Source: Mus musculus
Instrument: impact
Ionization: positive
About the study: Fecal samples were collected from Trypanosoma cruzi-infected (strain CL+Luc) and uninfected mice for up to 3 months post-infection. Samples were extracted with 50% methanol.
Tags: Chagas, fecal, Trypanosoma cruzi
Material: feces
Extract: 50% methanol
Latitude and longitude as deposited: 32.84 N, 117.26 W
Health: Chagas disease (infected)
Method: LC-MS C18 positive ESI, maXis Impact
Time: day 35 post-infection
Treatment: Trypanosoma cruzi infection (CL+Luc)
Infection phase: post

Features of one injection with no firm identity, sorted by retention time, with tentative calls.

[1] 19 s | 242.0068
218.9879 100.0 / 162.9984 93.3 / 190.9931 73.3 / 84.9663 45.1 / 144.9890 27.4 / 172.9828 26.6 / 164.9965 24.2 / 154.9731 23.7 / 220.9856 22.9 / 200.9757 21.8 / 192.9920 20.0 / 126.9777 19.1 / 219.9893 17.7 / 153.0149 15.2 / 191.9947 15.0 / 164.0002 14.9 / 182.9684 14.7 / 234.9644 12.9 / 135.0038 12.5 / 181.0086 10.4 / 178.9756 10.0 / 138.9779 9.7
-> Likely inorganic or metal-containing ion. Confidence 0.80.

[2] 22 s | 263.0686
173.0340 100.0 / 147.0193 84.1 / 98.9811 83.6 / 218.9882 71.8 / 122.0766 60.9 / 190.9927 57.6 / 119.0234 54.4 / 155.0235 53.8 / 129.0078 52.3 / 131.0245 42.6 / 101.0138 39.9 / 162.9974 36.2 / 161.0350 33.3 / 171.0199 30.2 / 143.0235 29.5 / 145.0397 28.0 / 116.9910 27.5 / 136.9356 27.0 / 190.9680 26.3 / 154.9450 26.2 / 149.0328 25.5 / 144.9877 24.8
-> Precursor loses C5H8O4 to 131.0245, C6H10O5 to 101.0138.

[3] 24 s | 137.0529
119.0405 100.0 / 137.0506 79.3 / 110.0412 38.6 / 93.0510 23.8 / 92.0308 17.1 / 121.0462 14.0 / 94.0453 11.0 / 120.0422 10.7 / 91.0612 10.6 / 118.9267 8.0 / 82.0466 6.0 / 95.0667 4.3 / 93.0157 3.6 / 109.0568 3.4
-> Precursor loses HCN to 110.0412, CH3NO to 92.0308.

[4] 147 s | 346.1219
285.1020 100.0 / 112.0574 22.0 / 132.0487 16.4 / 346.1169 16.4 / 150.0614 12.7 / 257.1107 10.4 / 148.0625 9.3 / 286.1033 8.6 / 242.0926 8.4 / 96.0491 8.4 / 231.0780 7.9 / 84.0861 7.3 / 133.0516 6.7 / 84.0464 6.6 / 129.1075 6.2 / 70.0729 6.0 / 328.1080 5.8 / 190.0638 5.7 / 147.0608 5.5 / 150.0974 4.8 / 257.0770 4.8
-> Formula candidates: C15H19F3N3OS+ 0.57. The first would be C15H18F3N3OS as [M+H]+. Assuming C15H19F3N3OS+: fragment formulas: 328.1080 C15H17F3N3S+, 257.1107 C15H17N2S+, 190.0638 C4H11F3N3S+, 132.0487 C5H10NOS+, 129.1075 C8H14F+, 84.0464 C4H6NO+.

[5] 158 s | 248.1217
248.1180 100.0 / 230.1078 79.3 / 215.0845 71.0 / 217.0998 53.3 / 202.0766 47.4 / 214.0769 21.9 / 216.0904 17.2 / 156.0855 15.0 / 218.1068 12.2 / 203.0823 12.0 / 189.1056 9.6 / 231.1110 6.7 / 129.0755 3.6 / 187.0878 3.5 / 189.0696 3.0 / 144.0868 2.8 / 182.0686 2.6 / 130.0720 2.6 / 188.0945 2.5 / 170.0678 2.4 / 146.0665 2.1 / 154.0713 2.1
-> Likely metal adduct ion. Confidence 0.51.

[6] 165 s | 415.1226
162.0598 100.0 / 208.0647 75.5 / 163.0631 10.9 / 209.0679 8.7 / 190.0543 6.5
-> Possibly a dimer of the ion at 208.0647. Formula candidates: C14H27N2O8S2+ 0.24.

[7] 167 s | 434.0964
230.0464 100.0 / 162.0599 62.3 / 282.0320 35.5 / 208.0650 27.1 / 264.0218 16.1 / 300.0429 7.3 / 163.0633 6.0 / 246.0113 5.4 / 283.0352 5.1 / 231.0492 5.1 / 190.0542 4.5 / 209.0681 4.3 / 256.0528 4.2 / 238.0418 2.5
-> Formula candidates: C15H21N3O10P+ 0.13.

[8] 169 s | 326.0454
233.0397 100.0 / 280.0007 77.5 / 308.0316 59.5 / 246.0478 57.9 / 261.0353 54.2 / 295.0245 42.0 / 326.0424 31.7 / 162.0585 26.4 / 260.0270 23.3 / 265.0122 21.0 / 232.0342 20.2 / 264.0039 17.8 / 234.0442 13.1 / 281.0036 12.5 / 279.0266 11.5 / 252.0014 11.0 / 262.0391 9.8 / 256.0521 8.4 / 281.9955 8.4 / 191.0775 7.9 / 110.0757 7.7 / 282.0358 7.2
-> Likely metal adduct ion. Confidence 0.56.

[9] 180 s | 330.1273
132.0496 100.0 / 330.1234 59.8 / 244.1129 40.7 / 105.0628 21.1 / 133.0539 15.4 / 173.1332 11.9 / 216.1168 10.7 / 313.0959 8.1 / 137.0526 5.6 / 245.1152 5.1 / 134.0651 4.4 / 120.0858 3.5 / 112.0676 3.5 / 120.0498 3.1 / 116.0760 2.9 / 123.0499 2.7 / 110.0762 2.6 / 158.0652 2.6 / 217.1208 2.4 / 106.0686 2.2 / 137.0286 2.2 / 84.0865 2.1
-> Formula candidates: C17H20N3O2S+ 0.23.

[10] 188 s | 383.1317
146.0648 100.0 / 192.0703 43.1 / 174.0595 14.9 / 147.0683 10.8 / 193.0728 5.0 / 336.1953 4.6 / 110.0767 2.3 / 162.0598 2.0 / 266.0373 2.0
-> Tentative composition C14H27N2O6S2+. Likely class: Carboxylic acids and derivatives. Confidence 0.71.
Assigned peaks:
- 192.0703 C7H14NO3S+ (C7H13NO3S lost)
- 174.0595 C7H12NO2S+
- 146.0648 C6H12NOS+

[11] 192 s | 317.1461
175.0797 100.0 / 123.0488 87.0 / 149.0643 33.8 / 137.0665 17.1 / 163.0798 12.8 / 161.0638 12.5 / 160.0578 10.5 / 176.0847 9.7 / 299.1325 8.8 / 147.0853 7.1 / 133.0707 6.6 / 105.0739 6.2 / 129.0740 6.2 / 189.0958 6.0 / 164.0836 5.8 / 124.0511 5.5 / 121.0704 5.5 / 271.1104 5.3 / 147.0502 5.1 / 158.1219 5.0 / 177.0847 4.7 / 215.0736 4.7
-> Tentative composition C15H22N2NaO4+. Another ion of the same compound would help confirm this. Some main peaks are unassigned, so the spectrum may be mixed.

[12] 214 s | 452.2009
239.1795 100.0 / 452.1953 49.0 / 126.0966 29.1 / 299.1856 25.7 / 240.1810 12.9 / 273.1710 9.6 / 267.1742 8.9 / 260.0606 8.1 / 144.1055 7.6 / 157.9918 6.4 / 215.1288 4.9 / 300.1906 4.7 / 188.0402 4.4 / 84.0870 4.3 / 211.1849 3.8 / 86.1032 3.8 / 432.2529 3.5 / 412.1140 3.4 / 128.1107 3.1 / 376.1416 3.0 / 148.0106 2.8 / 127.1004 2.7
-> Formula candidates: C25H30N3O3S+ 0.10.

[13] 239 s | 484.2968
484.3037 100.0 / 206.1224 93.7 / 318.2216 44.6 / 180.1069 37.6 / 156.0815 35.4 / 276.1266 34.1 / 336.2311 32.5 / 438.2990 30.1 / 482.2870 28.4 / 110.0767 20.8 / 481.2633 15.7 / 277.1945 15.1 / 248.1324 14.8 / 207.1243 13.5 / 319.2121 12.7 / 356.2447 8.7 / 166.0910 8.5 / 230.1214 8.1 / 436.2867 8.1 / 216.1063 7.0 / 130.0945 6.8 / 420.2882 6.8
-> Formula candidates: C22H48NO6P2+ 0.59. The first would be C22H47NO6P2 as [M+H]+. Assuming C22H48NO6P2+: assigned ions: 318.2216 C16H33NO3P+, 277.1945 C14H30O3P+, 156.0815 C11H10N+.

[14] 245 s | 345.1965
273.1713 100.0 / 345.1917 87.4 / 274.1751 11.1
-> Formula candidates: C15H29N4O3S+ 0.09.

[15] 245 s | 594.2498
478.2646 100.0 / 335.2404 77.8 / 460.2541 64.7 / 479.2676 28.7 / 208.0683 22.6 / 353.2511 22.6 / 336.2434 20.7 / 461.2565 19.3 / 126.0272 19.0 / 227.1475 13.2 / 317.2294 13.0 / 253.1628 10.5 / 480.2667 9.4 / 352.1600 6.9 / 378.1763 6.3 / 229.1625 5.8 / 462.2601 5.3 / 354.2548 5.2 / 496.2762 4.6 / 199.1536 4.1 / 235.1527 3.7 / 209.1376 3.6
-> Ion C26H44NO10S2+, likely [M+H]+ of C26H43NO10S2; structure open. Likely class: Steroids and steroid derivatives. Confidence 0.84.
Assigned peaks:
- 496.2762 C26H42NO6S+ (H2O4S lost)
- 253.1628 C15H25OS+
- 229.1625 C13H25OS+
- 227.1475 C13H23OS+
- 199.1536 C12H23S+
